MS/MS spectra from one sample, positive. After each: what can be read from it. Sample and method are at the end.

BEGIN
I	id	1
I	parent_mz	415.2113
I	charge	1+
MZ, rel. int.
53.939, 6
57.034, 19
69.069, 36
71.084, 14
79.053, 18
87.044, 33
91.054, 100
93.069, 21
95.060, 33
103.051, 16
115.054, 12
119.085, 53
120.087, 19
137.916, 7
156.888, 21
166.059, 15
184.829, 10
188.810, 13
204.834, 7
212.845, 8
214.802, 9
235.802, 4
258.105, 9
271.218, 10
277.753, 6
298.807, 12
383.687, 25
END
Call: Best ion formula, uncertain: C24H31O6+. RT = 927 s.
Peaks: 119.085 C9H11+ | 115.054 C9H7+ | 93.069 C7H9+ | 91.054 C7H7+ | 87.044 C4H7O2+ | 79.053 C6H7+ | 57.034 C3H5O+

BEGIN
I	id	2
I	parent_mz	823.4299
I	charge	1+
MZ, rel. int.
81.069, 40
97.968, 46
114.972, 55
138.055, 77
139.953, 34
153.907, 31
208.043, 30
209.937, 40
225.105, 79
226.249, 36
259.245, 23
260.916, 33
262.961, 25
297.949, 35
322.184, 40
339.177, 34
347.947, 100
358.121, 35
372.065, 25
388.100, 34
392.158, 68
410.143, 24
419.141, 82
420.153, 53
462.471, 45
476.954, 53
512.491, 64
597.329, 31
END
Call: Fragments with one fitting formula: 138.055 C7H8NO2+, 81.069 C6H9+. No formula scored well. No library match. RT = 927 s

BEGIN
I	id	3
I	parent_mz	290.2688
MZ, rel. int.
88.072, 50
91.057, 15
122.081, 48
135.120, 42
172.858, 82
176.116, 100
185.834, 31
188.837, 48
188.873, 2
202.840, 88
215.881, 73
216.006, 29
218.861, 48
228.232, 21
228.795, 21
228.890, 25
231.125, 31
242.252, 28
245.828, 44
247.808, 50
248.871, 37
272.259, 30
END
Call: Best ion formula, uncertain: C16H36NO3+. Much of the strong signal is not assigned to this ion. RT = 928 s

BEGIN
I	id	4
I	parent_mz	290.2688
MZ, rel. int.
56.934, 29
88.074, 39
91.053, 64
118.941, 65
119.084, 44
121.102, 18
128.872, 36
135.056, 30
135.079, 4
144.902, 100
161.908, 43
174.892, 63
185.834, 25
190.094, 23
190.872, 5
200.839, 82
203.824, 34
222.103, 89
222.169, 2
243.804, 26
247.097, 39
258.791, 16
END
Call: Best ion formula, uncertain: C16H36NO3+. A better scan would help confirm this. Much of the strong signal is not assigned to this ion. RT = 928 s

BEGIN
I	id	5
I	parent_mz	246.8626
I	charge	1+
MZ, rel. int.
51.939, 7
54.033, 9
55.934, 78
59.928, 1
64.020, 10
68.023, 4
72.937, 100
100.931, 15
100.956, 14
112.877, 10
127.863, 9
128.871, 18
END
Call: Likely inorganic or metal-containing ion. RT = 928 s

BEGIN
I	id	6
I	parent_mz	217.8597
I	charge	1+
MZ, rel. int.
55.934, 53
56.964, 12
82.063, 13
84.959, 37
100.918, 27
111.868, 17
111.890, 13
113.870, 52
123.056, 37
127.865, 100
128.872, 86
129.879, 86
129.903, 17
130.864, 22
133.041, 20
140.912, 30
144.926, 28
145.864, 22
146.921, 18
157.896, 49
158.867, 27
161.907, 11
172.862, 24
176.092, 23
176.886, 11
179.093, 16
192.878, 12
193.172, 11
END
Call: Likely inorganic or metal-containing ion. RT = 929 s

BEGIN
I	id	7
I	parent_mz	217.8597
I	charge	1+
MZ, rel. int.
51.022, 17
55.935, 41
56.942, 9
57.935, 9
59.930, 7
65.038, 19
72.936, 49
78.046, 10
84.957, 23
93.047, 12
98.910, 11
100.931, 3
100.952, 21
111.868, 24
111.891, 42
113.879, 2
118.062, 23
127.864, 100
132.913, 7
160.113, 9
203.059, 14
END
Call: Likely inorganic or metal-containing ion. RT = 929 s

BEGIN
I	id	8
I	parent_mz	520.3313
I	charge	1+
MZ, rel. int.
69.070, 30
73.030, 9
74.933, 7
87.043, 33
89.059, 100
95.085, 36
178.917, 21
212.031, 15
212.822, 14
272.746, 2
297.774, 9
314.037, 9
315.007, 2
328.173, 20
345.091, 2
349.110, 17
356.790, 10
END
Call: Likely undecaethylene glycol, OCCOCCOCCOCCOCCOCCOCCOCCOCCOCCOCCO (C22H46O12, [M+NH4]+). RT = 930 s.
Peaks: 212.031 C9H8O6+• | 95.085 C7H11+ | 89.059 C4H9O2+ from *CCOCCO | 87.043 C4H7O2+ | 69.070 C5H9+
Chance of each structure for C22H46O12 [M+NH4]+: undecaethylene glycol, OCCOCCOCCOCCOCCOCCOCCOCCOCCOCCOCCO, p=81% | not listed, p=19%

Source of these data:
Sample origin: Tunicata
Acquired on: 6545 Q-TOF LC/MS
Preparation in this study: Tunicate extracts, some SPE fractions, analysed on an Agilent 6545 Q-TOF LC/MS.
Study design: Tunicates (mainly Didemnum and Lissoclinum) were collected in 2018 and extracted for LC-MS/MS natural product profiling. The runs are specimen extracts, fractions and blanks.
Method: Agilent 6545 Q-TOF LC/MS
Material: tunicate
Dataset: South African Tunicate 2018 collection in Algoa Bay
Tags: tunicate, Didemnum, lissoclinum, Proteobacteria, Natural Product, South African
